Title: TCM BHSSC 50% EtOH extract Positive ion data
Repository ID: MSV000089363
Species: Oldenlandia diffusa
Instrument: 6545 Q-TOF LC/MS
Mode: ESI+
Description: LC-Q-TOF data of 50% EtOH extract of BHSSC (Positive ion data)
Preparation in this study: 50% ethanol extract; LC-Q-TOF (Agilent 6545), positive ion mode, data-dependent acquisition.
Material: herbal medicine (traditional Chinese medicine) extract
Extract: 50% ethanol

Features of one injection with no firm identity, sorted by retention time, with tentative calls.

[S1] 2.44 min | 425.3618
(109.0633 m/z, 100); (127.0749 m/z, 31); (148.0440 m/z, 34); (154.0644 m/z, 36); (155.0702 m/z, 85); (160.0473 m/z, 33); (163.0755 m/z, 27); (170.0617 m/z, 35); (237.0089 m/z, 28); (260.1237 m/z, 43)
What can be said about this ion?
Tentatively DINCH, CC(C)CCCCCCOC(=O)C1CCCCC1C(=O)OCCCCCCC(C)C (C26H48O4, [M+H]+). Some main peaks are unassigned, so the spectrum may be mixed.

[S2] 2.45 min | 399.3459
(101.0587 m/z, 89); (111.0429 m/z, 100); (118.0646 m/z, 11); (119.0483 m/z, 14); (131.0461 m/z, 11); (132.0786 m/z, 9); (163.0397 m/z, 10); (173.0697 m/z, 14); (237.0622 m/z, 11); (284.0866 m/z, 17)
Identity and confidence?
Candidate ion formulas, none certain: C24H47O4+, score 0.53. If right, neutral C24H46O4, [M+H]+. Under C24H47O4+: fragments: 119.0483 C8H7O+, 111.0429 C6H7O2+, 101.0587 C5H9O2+. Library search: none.

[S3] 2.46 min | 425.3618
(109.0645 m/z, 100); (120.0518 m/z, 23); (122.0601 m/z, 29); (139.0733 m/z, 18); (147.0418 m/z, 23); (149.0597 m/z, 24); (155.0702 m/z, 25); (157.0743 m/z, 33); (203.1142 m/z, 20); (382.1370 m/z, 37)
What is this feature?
Tentatively DINCH, CC(C)CCCCCCOC(=O)C1CCCCC1C(=O)OCCCCCCC(C)C or a related isomer (C26H48O4, [M+H]+). Some main peaks are unassigned, so the spectrum may be mixed.

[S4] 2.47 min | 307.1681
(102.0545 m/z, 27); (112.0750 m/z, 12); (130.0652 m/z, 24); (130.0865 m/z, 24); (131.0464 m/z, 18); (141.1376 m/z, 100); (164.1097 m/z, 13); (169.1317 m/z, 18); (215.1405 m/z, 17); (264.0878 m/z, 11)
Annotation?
Small ions: 141.1376 C8H17N2+, 130.0652 C9H8N+, 102.0545 C4H8NO2+. Commonly read as 130.0652 (indole methylene), though other structures fit. No confident formula. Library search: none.

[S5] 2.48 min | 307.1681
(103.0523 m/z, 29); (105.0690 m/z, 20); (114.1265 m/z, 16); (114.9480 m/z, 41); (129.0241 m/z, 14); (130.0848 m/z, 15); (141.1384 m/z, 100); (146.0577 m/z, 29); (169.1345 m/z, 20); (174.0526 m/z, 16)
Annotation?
Small ions: 141.1384 C8H17N2+, 114.1265 C7H16N+. No confident formula. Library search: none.

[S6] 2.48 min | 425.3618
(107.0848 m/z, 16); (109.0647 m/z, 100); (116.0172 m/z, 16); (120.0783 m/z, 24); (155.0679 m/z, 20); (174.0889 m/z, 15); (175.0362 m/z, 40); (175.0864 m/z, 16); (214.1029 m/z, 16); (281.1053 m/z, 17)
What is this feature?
Tentatively DINCH, CC(C)CCCCCCOC(=O)C1CCCCC1C(=O)OCCCCCCC(C)C (C26H48O4, [M+H]+). Some main peaks are unassigned, so the spectrum may be mixed.

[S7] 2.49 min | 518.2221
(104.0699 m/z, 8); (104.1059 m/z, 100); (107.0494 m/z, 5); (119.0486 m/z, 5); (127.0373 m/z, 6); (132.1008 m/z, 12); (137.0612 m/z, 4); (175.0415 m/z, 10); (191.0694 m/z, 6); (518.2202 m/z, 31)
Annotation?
Small ions: 104.1059 C5H14NO+, 104.0699 C4H10NO2+. Commonly read as 104.1059 (choline), though other structures fit. No confident formula. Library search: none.

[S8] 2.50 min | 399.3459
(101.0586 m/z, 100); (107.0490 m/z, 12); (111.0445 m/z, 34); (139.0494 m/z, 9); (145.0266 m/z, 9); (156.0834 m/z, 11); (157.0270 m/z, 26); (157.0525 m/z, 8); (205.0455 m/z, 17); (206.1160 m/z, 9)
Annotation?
Ion formula probably C24H47O4+.
Peak formulas, by exact mass: m/z 101.0586 C5H9O2+; m/z 107.0490 C7H7O+; m/z 111.0445 C6H7O2+
Chance of each structure for C24H46O4 [M+H]+: bis(7-methyloctyl) hexanedioate, CC(C)CCCCCCOC(=O)CCCCC(=O)OCCCCCCC(C)C: 0.17; 6-octadecoxy-6-oxohexanoic acid, CCCCCCCCCCCCCCCCCCOC(=O)CCCCC(=O)O: 0.04; not listed: 0.79

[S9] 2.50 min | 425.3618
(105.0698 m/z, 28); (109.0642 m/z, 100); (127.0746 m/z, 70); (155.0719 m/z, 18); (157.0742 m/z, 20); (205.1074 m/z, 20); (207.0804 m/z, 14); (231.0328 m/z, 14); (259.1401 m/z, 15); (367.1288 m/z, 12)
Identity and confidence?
Tentatively DINCH, CC(C)CCCCCCOC(=O)C1CCCCC1C(=O)OCCCCCCC(C)C (C26H48O4, [M+H]+).
Peak formulas, by exact mass: m/z 105.0698 C8H9+; m/z 109.0642 C7H9O+; m/z 127.0746 C7H11O2+
Chance of each structure for C26H48O4 [M+H]+: DINCH, CC(C)CCCCCCOC(=O)C1CCCCC1C(=O)OCCCCCCC(C)C: 0.56; not listed: 0.44

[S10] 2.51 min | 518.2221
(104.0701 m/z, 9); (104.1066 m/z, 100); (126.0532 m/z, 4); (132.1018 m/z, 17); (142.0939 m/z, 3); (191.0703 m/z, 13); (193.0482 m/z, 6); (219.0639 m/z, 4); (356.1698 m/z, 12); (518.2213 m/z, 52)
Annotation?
Losses from the precursor: C6H10O5 to 356.1698. Small ions: 104.1066 C5H14NO+, 104.0701 C4H10NO2+. Commonly read as 104.1066 (choline), though other structures fit. No confident formula. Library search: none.

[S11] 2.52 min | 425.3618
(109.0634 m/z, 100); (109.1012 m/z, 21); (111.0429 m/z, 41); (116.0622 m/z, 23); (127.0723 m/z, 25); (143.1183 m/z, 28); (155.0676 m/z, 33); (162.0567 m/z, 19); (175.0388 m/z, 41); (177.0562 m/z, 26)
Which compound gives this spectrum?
Tentatively DINCH, CC(C)CCCCCCOC(=O)C1CCCCC1C(=O)OCCCCCCC(C)C (C26H48O4, [M+H]+).

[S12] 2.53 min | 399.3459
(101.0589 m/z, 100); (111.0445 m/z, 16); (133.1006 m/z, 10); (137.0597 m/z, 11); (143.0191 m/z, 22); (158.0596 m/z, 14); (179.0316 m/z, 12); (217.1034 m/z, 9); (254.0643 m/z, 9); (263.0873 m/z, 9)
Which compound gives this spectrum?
Ion formula probably C24H47O4+. Likely class: Fatty Acyls.
Peak formulas, by exact mass: m/z 101.0589 C5H9O2+; m/z 111.0445 C6H7O2+; m/z 137.0597 C8H9O2+

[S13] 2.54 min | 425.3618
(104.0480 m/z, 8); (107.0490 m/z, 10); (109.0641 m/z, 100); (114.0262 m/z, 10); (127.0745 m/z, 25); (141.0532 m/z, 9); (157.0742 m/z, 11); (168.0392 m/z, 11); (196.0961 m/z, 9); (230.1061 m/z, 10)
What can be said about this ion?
Ion formula probably C26H49O4+.
Peak formulas, by exact mass: m/z 107.0490 C7H7O+; m/z 109.0641 C7H9O+; m/z 127.0745 C7H11O2+; m/z 141.0532 C7H9O3+
Chance of each structure for C26H48O4 [M+H]+: DINCH, CC(C)CCCCCCOC(=O)C1CCCCC1C(=O)OCCCCCCC(C)C: 0.19; not listed: 0.81

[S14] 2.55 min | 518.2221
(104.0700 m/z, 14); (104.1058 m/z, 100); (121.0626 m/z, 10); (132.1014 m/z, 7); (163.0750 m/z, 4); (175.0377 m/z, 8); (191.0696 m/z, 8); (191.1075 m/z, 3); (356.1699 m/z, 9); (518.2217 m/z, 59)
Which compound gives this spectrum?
Ion formula probably C23H36NO12+. This spectrum alone may not be enough to confirm it.
Peak formulas, by exact mass: m/z 175.0377 C10H7O3+; m/z 191.0696 C11H11O3+; m/z 356.1699 C17H26NO7+; m/z 518.2217 precursor

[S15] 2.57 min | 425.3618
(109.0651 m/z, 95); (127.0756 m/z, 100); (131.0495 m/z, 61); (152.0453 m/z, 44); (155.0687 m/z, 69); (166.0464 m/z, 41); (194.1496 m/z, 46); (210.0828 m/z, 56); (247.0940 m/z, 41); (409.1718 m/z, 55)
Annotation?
Likely formula C26H48O4 ([M+H]+, ion C26H49O4+).
